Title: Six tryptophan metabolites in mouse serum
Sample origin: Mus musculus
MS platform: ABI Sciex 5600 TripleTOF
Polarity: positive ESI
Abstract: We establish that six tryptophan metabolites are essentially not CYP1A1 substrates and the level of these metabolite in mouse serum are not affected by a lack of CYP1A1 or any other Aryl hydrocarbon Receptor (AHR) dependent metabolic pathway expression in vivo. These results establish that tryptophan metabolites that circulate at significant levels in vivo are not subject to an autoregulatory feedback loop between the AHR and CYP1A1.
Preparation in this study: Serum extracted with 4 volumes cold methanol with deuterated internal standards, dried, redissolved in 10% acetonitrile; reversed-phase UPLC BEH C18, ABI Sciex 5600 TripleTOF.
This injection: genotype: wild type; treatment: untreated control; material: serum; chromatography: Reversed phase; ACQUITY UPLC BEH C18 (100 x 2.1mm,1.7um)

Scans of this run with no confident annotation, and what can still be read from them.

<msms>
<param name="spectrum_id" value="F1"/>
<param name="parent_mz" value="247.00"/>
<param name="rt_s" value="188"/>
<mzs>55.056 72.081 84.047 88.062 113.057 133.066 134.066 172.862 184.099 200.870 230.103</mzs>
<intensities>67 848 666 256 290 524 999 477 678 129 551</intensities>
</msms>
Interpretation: Reads as inorganic or metal-containing ion. A better scan would help confirm this. (p = 0.78)

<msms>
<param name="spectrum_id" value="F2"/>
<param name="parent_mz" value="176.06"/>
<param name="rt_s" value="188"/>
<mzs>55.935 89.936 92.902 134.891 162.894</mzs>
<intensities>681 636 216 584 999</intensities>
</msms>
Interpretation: Reads as inorganic or metal-containing ion. A better scan would help confirm this. (p = 0.78)

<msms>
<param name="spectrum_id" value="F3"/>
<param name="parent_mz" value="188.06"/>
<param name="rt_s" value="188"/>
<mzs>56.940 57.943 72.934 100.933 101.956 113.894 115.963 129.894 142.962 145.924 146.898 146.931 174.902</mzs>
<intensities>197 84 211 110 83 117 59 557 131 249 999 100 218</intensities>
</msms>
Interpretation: Reads as inorganic or metal-containing ion. (p = 0.80)
